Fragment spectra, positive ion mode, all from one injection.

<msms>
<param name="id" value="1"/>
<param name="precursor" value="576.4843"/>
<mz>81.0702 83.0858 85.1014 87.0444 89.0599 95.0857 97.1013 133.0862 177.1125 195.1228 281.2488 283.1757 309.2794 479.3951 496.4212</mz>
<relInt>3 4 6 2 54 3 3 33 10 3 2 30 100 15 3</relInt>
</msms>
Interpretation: Tentative composition C32H66NO7+. Elutes at 753 s.
Annotated peaks: 85.1014 C6H13+; 283.1757 C12H27O7+; 309.2794 C20H37O2+; 479.3951 C26H55O7+

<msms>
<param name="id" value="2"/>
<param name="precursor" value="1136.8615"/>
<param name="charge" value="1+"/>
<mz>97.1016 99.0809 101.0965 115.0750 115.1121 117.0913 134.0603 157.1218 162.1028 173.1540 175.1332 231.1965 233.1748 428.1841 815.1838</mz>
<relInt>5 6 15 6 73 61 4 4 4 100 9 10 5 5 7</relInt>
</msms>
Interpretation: Fragments with one fitting formula: 173.1540 C10H21O2+, 117.0913 C6H13O2+, 115.1121 C7H15O+, 115.0750 C6H11O2+, 101.0965 C6H13O+, 99.0809 C6H11O+, 97.1016 C7H13+. Elutes at 769 s.

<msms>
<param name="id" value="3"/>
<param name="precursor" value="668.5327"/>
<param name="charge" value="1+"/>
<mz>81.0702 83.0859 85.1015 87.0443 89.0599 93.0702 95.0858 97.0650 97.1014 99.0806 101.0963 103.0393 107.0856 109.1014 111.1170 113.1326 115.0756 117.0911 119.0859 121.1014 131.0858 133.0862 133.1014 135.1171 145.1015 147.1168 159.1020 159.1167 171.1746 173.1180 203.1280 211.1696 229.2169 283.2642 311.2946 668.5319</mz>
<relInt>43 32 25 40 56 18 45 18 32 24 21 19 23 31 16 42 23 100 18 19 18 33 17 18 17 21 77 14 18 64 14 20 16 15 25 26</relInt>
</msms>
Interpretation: Tentative composition C38H71N2O7+. What was isolated is the M+1 isotope of that ion. Elutes at 735 s.

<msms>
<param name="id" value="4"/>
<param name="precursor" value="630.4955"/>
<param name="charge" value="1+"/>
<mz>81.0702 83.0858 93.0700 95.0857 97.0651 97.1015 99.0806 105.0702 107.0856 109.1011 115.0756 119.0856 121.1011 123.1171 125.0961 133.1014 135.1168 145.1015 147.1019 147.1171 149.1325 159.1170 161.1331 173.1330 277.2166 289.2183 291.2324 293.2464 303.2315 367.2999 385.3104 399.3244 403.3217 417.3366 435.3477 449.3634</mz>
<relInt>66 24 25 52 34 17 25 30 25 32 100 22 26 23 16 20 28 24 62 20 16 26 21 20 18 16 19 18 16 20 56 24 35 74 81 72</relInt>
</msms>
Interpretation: Fragments with one fitting formula: 173.1330 C13H17+, 161.1331 C12H17+, 159.1170 C12H15+, 149.1325 C11H17+, 147.1171 C11H15+, 147.1019 C7H15O3+, 145.1015 C11H13+, 135.1168 C10H15+, 125.0961 C8H13O+, 123.1171 C9H15+, 121.1011 C9H13+, 119.0856 C9H11+, 115.0756 C6H11O2+, 109.1011 C8H13+, 107.0856 C8H11+, 105.0702 C8H9+, 99.0806 C6H11O+, 97.1015 C7H13+, 97.0651 C6H9O+, 95.0857 C7H11+, 93.0700 C7H9+, 83.0858 C6H11+, 81.0702 C6H9+. Elutes at 728 s.

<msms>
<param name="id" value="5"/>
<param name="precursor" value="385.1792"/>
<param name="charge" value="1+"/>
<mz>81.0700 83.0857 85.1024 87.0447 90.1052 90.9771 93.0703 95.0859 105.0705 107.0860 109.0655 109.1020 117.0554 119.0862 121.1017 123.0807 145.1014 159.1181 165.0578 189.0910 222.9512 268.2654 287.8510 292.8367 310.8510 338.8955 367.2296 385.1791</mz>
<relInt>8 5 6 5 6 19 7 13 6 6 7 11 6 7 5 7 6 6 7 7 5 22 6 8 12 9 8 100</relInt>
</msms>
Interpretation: Fragments with one fitting formula: 145.1014 C11H13+, 123.0807 C8H11O+, 121.1017 C9H13+, 119.0862 C9H11+, 109.0655 C7H9O+, 107.0860 C8H11+, 105.0705 C8H9+, 95.0859 C7H11+, 93.0703 C7H9+, 87.0447 C4H7O2+, 83.0857 C6H11+, 81.0700 C6H9+. Elutes at 788 s.

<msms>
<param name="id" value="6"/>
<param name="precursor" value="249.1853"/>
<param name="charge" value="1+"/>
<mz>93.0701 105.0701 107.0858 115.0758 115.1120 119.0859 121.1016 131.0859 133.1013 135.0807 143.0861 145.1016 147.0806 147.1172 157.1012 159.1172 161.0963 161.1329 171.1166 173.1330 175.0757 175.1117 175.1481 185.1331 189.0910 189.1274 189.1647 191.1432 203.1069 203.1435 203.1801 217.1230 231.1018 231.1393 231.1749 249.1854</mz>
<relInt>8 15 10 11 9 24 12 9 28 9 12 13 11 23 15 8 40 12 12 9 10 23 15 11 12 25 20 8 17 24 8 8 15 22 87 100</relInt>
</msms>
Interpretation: Likely formula C16H24O2 ([M+H]+, ion C16H25O2+). Elutes at 834 s.
Annotated peaks: 93.0701 C7H9+; 105.0701 C8H9+; 107.0858 C8H11+; 115.0758 C6H11O2+; 115.1120 C7H15O+; 119.0859 C9H11+; 121.1016 C9H13+; 131.0859 C10H11+; 135.0807 C9H11O+; 145.1016 C11H13+; 147.0806 C10H11O+; 147.1172 C11H15+; 159.1172 C12H15+; 161.0963 C11H13O+; 161.1329 C12H17+; 171.1166 C13H15+; 173.1330 C13H17+; 175.1117 C12H15O+; 175.1481 C13H19+; 185.1331 C14H17+; 189.1274 C13H17O+; 189.1647 C14H21+; 191.1432 C13H19O+; 203.1435 C14H19O+; 203.1801 C15H23+; 231.1749 C16H23O+; 249.1854 C16H25O2+ (precursor)

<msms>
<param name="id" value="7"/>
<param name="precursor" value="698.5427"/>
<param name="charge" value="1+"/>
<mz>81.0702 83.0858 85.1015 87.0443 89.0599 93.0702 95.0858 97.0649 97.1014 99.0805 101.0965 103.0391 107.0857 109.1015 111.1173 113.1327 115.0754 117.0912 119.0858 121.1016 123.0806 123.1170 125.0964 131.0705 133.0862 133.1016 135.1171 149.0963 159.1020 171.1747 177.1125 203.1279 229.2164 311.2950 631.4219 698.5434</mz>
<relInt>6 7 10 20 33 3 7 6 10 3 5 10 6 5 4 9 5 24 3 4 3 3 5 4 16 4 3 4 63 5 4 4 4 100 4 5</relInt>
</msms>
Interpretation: Likely formula C36H72O11 ([M+NH4]+, ion C36H76NO11+). Elutes at 712 s.
Possible structures for C36H72O11 [M+NH4]+ (probability): CCCCCCCCCCCCCCCCCC(=O)OCCOCCOCCOCCOCCOCCOCCOCCOCCO: 38%; something else: 62%
Annotated peaks: 81.0702 C6H9+; 83.0858 C6H11+; 85.1015 C6H13+; 87.0443 C4H7O2+; 89.0599 C4H9O2+; 95.0858 C7H11+; 97.0649 C6H9O+; 97.1014 C7H13+; 101.0965 C6H13O+; 103.0391 C4H7O3+; 107.0857 C8H11+; 109.1015 C8H13+; 111.1173 C8H15+; 113.1327 C8H17+; 115.0754 C6H11O2+; 117.0912 C6H13O2+; 121.1016 C9H13+; 125.0964 C8H13O+; 159.1020 C8H15O3+; 171.1747 C11H23O+; 177.1125 C8H17O4+; 229.2164 C14H29O2+; 311.2950 C20H39O2+; 698.5434 C36H76NO11+ (precursor)

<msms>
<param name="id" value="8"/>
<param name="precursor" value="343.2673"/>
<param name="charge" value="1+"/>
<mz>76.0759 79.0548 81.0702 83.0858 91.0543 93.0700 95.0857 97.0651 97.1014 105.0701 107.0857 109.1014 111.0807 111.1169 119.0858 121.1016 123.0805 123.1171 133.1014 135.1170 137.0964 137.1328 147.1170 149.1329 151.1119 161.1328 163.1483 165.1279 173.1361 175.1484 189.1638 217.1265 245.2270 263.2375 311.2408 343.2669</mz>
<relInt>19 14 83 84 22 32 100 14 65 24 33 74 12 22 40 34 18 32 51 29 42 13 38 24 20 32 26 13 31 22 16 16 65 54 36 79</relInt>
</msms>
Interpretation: Tentative composition C20H39O2S+. Elutes at 712 s.
Annotated peaks: 79.0548 C6H7+; 81.0702 C6H9+; 83.0858 C6H11+; 91.0543 C7H7+; 93.0700 C7H9+; 95.0857 C7H11+; 97.0651 C6H9O+; 97.1014 C7H13+; 105.0701 C8H9+; 107.0857 C8H11+; 109.1014 C8H13+; 111.0807 C7H11O+; 111.1169 C8H15+; 119.0858 C9H11+; 121.1016 C9H13+; 123.0805 C8H11O+; 123.1171 C9H15+; 135.1170 C10H15+; 137.0964 C9H13O+; 137.1328 C10H17+; 147.1170 C11H15+; 149.1329 C11H17+; 151.1119 C10H15O+; 161.1328 C12H17+; 163.1483 C12H19+; 165.1279 C11H17O+; 173.1361 C10H21S+; 175.1484 C13H19+; 217.1265 C11H21O2S+; 245.2270 C18H29+; 263.2375 C18H31O+; 311.2408 C19H35OS+; 343.2669 C20H39O2S+ (precursor)

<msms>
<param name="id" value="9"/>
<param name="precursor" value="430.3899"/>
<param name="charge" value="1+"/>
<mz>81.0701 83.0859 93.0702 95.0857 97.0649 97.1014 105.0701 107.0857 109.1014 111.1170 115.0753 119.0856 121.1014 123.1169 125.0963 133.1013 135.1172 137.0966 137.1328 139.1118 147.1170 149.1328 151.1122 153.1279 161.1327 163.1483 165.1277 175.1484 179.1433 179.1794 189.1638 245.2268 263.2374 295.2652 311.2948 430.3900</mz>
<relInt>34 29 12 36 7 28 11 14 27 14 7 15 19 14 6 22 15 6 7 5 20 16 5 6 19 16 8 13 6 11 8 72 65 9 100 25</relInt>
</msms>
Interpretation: The ion is C25H52NO4+. A better scan would help confirm this. Elutes at 744 s.
Annotated peaks: 81.0701 C6H9+; 83.0859 C6H11+; 93.0702 C7H9+; 95.0857 C7H11+; 97.0649 C6H9O+; 97.1014 C7H13+; 105.0701 C8H9+; 107.0857 C8H11+; 109.1014 C8H13+; 111.1170 C8H15+; 115.0753 C6H11O2+; 119.0856 C9H11+; 121.1014 C9H13+; 123.1169 C9H15+; 125.0963 C8H13O+; 135.1172 C10H15+; 137.0966 C9H13O+; 137.1328 C10H17+; 139.1118 C9H15O+; 147.1170 C11H15+; 149.1328 C11H17+; 151.1122 C10H15O+; 153.1279 C10H17O+; 161.1327 C12H17+; 163.1483 C12H19+; 165.1277 C11H17O+; 175.1484 C13H19+; 179.1433 C12H19O+; 179.1794 C13H23+; 189.1638 C14H21+; 311.2948 C20H39O2+; 430.3900 C25H52NO4+ (precursor)

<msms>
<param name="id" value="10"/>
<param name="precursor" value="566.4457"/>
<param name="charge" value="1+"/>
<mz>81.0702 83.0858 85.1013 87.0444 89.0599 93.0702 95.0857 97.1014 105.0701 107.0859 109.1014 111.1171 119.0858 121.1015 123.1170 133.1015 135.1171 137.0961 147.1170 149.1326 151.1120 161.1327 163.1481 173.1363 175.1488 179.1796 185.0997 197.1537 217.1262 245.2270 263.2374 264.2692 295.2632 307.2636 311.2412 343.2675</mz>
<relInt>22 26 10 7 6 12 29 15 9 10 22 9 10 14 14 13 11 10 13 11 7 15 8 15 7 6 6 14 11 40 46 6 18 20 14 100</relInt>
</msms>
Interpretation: Fragments with one fitting formula: 163.1481 C12H19+, 161.1327 C12H17+, 151.1120 C10H15O+, 149.1326 C11H17+, 147.1170 C11H15+, 137.0961 C9H13O+, 135.1171 C10H15+, 123.1170 C9H15+, 121.1015 C9H13+, 119.0858 C9H11+, 111.1171 C8H15+, 109.1014 C8H13+, 107.0859 C8H11+, 105.0701 C8H9+, 97.1014 C7H13+, 95.0857 C7H11+, 93.0702 C7H9+, 89.0599 C4H9O2+, 87.0444 C4H7O2+, 85.1013 C6H13+, 83.0858 C6H11+, 81.0702 C6H9+. Ranked ion formulas (unconfirmed): C30H64NO6S+ 0.11. Elutes at 737 s.

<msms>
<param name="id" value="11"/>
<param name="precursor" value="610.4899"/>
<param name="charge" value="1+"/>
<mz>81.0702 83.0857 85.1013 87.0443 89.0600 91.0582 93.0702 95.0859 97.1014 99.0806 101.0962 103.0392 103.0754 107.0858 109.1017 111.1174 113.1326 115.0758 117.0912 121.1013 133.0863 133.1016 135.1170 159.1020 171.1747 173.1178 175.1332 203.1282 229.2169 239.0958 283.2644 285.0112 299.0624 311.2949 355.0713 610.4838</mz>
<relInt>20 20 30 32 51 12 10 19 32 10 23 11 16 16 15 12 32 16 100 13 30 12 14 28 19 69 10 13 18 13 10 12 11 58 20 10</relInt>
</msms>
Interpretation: Likely formula C32H64O9 ([M+NH4]+, ion C32H68NO9+). A better scan would help confirm this. Elutes at 722 s.
Possible structures for C32H64O9 [M+NH4]+ (probability): CCCCCCCCCCCCCCCCCC(=O)OCCOCCOCCOCCOCCOCCOCCO: 33%; something else: 67%
Annotated peaks: 81.0702 C6H9+; 83.0857 C6H11+; 85.1013 C6H13+; 87.0443 C4H7O2+; 93.0702 C7H9+; 95.0859 C7H11+; 97.1014 C7H13+; 99.0806 C6H11O+; 101.0962 C6H13O+; 103.0392 C4H7O3+; 103.0754 C5H11O2+; 107.0858 C8H11+; 109.1017 C8H13+; 111.1174 C8H15+; 113.1326 C8H17+; 115.0758 C6H11O2+; 117.0912 C6H13O2+; 121.1013 C9H13+; 135.1170 C10H15+; 159.1020 C8H15O3+; 171.1747 C11H23O+; 173.1178 C9H17O3+; 175.1332 C9H19O3+; 203.1282 C10H19O4+; 229.2169 C14H29O2+; 283.2644 C18H35O2+; 311.2949 C20H39O2+; 610.4838 C32H68NO9+ (precursor)

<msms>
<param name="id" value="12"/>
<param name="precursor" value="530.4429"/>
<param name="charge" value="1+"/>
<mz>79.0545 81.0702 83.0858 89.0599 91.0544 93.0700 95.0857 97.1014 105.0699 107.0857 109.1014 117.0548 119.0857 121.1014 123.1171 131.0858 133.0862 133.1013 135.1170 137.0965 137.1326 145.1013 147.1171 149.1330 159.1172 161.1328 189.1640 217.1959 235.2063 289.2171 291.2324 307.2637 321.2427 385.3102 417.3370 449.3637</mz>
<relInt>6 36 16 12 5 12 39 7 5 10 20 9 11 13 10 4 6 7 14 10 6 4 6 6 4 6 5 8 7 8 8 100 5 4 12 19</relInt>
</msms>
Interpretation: Likely formula C30H56O6 ([M+NH4]+, ion C30H60NO6+). Elutes at 720 s.
Annotated peaks: 79.0545 C6H7+; 81.0702 C6H9+; 83.0858 C6H11+; 91.0544 C7H7+; 93.0700 C7H9+; 95.0857 C7H11+; 97.1014 C7H13+; 105.0699 C8H9+; 107.0857 C8H11+; 109.1014 C8H13+; 117.0548 C5H9O3+; 119.0857 C9H11+; 121.1014 C9H13+; 123.1171 C9H15+; 131.0858 C10H11+; 135.1170 C10H15+; 137.0965 C9H13O+; 137.1326 C10H17+; 145.1013 C11H13+; 147.1171 C11H15+; 149.1330 C11H17+; 159.1172 C12H15+; 161.1328 C12H17+; 189.1640 C14H21+; 217.1959 C16H25+; 235.2063 C16H27O+; 289.2171 C19H29O2+; 291.2324 C19H31O2+; 417.3370 C27H45O3+; 449.3637 C28H49O4+

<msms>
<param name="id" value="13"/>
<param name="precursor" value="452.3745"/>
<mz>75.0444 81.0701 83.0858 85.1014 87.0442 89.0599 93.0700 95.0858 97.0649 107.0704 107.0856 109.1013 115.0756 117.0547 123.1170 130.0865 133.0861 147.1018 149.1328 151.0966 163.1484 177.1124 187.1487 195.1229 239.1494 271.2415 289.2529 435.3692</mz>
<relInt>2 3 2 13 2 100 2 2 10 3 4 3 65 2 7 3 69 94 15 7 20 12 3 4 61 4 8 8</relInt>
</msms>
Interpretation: Tentative composition C27H50NO4+. The call may need more than this one scan. Elutes at 748 s.
Annotated peaks: 85.1014 C6H13+; 97.0649 C6H9O+; 115.0756 C6H11O2+; 123.1170 C9H15+; 147.1018 C7H15O3+; 149.1328 C11H17+; 151.0966 C6H15O4+; 163.1484 C12H19+; 289.2529 C20H33O+

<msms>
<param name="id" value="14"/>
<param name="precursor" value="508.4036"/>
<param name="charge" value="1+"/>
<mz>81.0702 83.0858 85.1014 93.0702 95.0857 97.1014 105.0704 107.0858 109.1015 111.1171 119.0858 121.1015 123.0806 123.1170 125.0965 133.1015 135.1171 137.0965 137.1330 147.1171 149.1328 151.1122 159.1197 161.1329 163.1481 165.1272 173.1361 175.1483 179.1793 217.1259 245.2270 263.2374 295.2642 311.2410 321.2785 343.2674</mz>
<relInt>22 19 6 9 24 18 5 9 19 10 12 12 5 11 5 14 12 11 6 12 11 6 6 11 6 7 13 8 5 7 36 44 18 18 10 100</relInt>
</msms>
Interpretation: Fragments with one fitting formula: 165.1272 C11H17O+, 163.1481 C12H19+, 161.1329 C12H17+, 151.1122 C10H15O+, 149.1328 C11H17+, 147.1171 C11H15+, 137.1330 C10H17+, 137.0965 C9H13O+, 135.1171 C10H15+, 125.0965 C8H13O+, 123.1170 C9H15+, 123.0806 C8H11O+, 121.1015 C9H13+, 119.0858 C9H11+, 111.1171 C8H15+, 109.1015 C8H13+, 107.0858 C8H11+, 105.0704 C8H9+, 97.1014 C7H13+, 95.0857 C7H11+, 93.0702 C7H9+, 85.1014 C6H13+, 83.0858 C6H11+, 81.0702 C6H9+. Elutes at 730 s.

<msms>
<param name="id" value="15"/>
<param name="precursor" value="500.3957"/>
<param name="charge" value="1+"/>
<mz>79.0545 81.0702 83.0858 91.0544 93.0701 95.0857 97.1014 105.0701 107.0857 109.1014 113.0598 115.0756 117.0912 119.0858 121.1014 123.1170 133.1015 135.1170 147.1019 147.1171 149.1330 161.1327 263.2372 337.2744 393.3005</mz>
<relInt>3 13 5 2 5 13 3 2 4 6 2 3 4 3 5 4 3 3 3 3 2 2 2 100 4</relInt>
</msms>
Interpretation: Tentative composition C28H54NO6+. Elutes at 708 s.
Annotated peaks: 81.0702 C6H9+; 83.0858 C6H11+; 93.0701 C7H9+; 95.0857 C7H11+; 107.0857 C8H11+; 109.1014 C8H13+; 117.0912 C6H13O2+; 121.1014 C9H13+; 123.1170 C9H15+; 337.2744 C21H37O3+

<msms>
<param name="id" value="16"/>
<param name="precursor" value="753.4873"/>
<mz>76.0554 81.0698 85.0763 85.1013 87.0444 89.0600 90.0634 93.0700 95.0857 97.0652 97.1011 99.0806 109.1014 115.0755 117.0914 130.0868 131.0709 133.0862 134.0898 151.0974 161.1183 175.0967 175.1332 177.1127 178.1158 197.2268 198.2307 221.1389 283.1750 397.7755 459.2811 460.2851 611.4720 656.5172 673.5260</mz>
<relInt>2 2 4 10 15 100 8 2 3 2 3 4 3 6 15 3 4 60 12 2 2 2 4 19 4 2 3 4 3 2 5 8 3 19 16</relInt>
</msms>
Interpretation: Fragments with one fitting formula: 117.0914 C6H13O2+, 115.0755 C6H11O2+, 89.0600 C4H9O2+, 87.0444 C4H7O2+, 85.1013 C6H13+. Possible markers: 89.0600 (polyethylene glycol unit). Elutes at 779 s.

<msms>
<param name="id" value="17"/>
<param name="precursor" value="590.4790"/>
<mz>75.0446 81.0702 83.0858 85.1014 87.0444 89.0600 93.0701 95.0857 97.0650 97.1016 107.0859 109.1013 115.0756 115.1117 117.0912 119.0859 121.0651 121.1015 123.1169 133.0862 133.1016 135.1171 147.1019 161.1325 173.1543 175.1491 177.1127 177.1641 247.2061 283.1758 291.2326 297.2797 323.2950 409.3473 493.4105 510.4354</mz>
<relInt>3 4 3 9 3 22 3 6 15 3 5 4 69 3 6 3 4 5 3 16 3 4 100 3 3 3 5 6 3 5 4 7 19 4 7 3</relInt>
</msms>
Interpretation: Tentative composition C36H64NO5+. Elutes at 772 s.
Annotated peaks: 81.0702 C6H9+; 85.1014 C6H13+; 95.0857 C7H11+; 97.0650 C6H9O+; 107.0859 C8H11+; 109.1013 C8H13+; 115.0756 C6H11O2+; 117.0912 C6H13O2+; 121.0651 C8H9O+; 121.1015 C9H13+; 135.1171 C10H15+; 147.1019 C7H15O3+; 177.1641 C13H21+; 297.2797 C19H37O2+; 323.2950 C21H39O2+

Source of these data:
Source given for the study: environmental samples
Instrument: Q Exactive
Preparation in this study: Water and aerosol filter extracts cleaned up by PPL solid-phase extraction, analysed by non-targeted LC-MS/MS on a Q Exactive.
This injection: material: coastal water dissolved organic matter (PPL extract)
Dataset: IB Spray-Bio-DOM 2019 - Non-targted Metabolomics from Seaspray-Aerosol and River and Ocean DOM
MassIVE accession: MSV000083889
